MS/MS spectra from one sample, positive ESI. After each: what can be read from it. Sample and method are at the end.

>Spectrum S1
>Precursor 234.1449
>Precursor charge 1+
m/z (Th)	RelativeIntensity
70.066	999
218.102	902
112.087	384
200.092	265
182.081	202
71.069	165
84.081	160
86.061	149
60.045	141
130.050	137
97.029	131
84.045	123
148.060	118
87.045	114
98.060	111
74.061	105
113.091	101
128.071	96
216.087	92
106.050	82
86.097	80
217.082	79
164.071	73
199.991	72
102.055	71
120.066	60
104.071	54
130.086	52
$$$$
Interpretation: Best ion formula, uncertain: C9H20N3O4+. Confidence 0.53. tR 0.2 min.
Ranked candidates for C9H16N2O4 [M+NH4]+: prolylthreonine, CC(O)C(NC(=O)C1CCCN1)C(=O)O (28%); not listed (72%)
Assigned peaks: m/z 60.045 C2H6NO+; m/z 70.066 C4H8N+; m/z 74.061 C3H8NO+; m/z 84.045 C4H6NO+; m/z 84.081 C5H10N+; m/z 86.061 C4H8NO+; m/z 86.097 C5H12N+; m/z 87.045 C4H7O2+; m/z 97.029 C5H5O2+; m/z 98.060 C5H8NO+; m/z 102.055 C4H8NO2+; m/z 104.071 C4H10NO2+; m/z 106.050 C3H8NO3+; m/z 112.087 C5H10N3+; m/z 120.066 C4H10NO3+; m/z 128.071 C6H10NO2+; m/z 130.050 C5H8NO3+; m/z 130.086 C6H12NO2+; m/z 148.060 C5H10NO4+ loss of C4H10N2

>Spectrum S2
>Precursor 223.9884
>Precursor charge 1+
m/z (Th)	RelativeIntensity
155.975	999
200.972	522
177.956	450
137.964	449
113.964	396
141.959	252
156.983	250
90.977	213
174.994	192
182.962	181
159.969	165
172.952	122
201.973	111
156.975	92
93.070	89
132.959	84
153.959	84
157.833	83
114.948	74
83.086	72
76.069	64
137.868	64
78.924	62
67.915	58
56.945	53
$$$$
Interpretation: Likely inorganic or metal-containing ion. Confidence 0.80. tR 0.1 min.

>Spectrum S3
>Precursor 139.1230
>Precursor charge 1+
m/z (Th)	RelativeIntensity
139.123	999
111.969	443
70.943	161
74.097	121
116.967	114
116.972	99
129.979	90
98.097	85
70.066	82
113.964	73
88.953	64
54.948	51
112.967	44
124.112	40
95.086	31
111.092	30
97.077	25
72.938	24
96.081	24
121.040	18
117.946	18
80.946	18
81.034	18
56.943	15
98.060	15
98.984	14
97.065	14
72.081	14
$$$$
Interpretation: Best ion formula, uncertain: C8H15N2+. This ion alone may not settle the call. tR 0.1 min.

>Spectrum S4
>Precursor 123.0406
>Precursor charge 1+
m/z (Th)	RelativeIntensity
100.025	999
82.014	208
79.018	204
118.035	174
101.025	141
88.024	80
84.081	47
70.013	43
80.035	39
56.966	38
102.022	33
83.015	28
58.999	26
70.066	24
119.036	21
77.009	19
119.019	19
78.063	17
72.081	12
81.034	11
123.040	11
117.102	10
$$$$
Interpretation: Likely magnesium adduct ion: MgC4H7N2O+. Confidence 0.60. tR 0.2 min.

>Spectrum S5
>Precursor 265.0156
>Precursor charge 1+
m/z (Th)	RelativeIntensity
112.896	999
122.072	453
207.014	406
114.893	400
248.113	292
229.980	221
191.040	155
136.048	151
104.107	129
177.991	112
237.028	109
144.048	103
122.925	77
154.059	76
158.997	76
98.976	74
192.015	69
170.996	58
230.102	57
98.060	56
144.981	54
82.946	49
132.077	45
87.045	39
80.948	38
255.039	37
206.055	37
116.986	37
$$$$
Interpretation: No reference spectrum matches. No confident formula. Precursor loses H2O + NH3 to 229.980. tR 0.2 min.

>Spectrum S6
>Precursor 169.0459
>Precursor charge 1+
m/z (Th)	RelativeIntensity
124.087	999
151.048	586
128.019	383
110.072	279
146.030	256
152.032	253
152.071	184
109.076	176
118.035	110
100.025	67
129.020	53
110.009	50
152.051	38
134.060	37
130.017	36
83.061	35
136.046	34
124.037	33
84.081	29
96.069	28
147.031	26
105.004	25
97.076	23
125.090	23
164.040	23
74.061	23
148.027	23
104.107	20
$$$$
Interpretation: Likely magnesium adduct ion: MgC5H9N2O3+. A better scan would help confirm this. Confidence 0.91. tR 0.2 min.

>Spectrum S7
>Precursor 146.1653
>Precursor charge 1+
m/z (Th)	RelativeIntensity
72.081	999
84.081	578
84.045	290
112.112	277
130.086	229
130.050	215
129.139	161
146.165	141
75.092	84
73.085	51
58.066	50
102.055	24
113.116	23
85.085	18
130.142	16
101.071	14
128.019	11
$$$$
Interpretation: [M+H]+ of C7H19N3: spermidine, NCCCCNCCCN. Much of the strong signal is not assigned to this ion. tR 0.2 min.

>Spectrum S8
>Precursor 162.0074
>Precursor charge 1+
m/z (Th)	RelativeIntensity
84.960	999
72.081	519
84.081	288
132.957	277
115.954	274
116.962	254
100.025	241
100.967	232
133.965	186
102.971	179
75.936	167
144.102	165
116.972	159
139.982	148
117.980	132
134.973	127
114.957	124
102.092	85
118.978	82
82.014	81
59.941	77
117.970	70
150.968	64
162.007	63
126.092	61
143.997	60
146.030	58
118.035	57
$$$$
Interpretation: Likely inorganic or metal-containing ion. A better scan would help confirm this. Confidence 0.78. tR 0.2 min.

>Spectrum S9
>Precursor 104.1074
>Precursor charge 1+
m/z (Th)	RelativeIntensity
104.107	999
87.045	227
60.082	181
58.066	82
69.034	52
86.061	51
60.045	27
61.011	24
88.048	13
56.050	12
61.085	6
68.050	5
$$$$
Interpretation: Composition C5H14NO+; not identified further. tR 0.3 min.

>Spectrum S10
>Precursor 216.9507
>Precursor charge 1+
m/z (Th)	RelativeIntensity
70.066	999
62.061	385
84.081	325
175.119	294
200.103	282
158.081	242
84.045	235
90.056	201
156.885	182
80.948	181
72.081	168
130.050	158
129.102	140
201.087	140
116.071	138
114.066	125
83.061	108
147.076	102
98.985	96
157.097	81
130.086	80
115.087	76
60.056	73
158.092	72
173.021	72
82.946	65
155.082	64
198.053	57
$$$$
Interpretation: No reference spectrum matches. No confident formula. tR 0.2 min.

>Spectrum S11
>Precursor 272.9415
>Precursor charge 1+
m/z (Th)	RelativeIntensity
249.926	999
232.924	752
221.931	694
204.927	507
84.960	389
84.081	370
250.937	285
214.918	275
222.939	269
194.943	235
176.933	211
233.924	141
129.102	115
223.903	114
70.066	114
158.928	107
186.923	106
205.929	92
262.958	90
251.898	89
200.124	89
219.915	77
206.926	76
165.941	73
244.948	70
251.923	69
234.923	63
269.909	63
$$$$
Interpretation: Likely inorganic or metal-containing ion. Confidence 0.80. tR 0.2 min.

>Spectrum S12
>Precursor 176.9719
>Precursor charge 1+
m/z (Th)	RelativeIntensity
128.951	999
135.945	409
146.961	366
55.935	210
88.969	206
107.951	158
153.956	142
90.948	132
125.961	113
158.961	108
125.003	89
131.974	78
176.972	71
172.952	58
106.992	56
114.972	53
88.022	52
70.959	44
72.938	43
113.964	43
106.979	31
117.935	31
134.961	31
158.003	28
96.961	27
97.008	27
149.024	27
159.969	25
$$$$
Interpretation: Likely inorganic or metal-containing ion. Confidence 0.80. tR 0.1 min.

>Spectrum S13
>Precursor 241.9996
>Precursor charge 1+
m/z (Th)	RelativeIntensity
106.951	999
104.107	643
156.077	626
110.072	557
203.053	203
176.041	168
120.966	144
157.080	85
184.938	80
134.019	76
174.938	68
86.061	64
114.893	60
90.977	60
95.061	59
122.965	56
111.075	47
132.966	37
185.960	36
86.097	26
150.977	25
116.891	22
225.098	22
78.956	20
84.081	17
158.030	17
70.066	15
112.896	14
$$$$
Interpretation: Likely inorganic or metal-containing ion. A better scan would help confirm this. Confidence 0.78. tR 0.2 min.

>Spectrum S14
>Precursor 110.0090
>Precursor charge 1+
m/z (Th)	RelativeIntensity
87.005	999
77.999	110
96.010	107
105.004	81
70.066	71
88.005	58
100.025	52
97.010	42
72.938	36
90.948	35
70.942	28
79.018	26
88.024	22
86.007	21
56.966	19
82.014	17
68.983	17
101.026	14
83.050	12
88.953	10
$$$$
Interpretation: Likely magnesium adduct ion: MgC3H4NO2+. Confidence 0.94. tR 0.1 min.

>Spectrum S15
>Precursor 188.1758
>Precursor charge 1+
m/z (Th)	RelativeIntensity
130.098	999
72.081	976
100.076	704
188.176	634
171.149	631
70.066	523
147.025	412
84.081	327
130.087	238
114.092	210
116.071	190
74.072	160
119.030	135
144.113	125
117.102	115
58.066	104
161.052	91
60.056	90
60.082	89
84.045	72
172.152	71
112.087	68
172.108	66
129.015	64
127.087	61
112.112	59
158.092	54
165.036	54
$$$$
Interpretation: [M+H]+ of C9H21N3O, probably N1-Acetylspermidine, CC(=O)NCCCNCCCCN. Likely class: Carboximidic acids and derivatives. Confidence 0.76. tR 0.2 min.
Ranked candidates for C9H21N3O [M+H]+: N1-Acetylspermidine, CC(=O)NCCCNCCCCN (76%); N8-Acetylspermidine, CC(=O)NCCCCNCCCN (3%); not listed (21%)
Assigned peaks: m/z 58.066 C3H8N+; m/z 60.082 C3H10N+; m/z 70.066 C4H8N+; m/z 72.081 C4H10N+ (*CCCCN); m/z 84.045 C4H6NO+; m/z 84.081 C5H10N+; m/z 100.076 C5H10NO+ (*CCCNC(C)=O); m/z 112.112 C7H14N+ loss of C2H8N2O; m/z 114.092 C6H12NO+ loss of C3H10N2; m/z 117.102 C5H13N2O+ (*NCCCNC(C)=O); m/z 130.098 C5H12N3O+ loss of C4H10; m/z 144.113 C6H14N3O+ loss of C3H8; m/z 171.149 C9H19N2O+ loss of NH3; m/z 188.176 C9H22N3O+ (precursor)

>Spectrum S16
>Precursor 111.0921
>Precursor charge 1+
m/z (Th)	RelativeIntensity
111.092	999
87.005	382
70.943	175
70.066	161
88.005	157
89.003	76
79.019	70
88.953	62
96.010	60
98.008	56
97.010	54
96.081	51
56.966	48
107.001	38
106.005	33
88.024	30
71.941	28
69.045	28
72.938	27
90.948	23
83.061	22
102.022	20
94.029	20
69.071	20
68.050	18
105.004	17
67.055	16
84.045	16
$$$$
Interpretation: Best ion formula, uncertain: C6H11N2+. A better scan would help confirm this. tR 0.1 min.

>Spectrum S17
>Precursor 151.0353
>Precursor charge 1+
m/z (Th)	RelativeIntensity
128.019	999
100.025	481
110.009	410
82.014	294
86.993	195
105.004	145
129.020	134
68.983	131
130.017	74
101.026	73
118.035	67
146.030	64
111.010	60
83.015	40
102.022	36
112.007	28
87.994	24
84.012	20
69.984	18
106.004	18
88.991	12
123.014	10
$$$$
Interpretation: Likely magnesium adduct ion: MgC5H7N2O2+. Confidence 0.79. tR 0.2 min.

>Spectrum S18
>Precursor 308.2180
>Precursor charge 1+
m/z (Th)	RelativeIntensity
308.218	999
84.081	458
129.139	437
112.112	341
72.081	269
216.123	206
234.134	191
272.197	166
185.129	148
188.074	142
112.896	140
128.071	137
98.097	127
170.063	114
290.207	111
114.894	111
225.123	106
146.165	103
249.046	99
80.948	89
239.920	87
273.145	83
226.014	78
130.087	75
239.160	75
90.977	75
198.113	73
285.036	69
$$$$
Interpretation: Best ion formula, uncertain: C13H30N3O5+. Confidence 0.59. tR 0.2 min.
Ranked candidates for C13H29N3O5 [M+H]+: NCCCNCCCCNCC(=O)C(O)C(O)C(O)CO (in silico) (6%); NCCCNCCCCNC1C(O)OC(CO)C(O)C1O (in silico) (6%); not listed (88%)
Assigned peaks: m/z 72.081 C4H10N+; m/z 84.081 C5H10N+; m/z 98.097 C6H12N+; m/z 112.112 C7H14N+; m/z 128.071 C6H10NO2+; m/z 129.139 C7H17N2+; m/z 130.087 C6H12NO2+; m/z 146.165 C7H20N3+; m/z 198.113 C10H16NO3+; m/z 216.123 C10H18NO4+ loss of C3H12N2O; m/z 234.134 C10H20NO5+ loss of C3H10N2; m/z 239.160 C9H23N2O5+ loss of C4H7N; m/z 272.197 C13H26N3O3+ loss of 2 H2O; m/z 308.218 C13H30N3O5+ (precursor)

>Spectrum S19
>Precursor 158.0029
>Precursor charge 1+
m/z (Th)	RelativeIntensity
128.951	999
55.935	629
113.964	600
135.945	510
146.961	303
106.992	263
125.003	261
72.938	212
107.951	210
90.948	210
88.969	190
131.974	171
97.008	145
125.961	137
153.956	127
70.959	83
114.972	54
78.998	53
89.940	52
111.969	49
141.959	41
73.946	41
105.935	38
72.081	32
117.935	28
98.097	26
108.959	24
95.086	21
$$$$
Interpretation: Likely inorganic or metal-containing ion. Confidence 0.80. tR 0.1 min.

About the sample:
Sample origin: Homo sapiens
MS platform: Q Exactive
Study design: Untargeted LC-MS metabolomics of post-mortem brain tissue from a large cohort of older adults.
Material: brain tissue
Project: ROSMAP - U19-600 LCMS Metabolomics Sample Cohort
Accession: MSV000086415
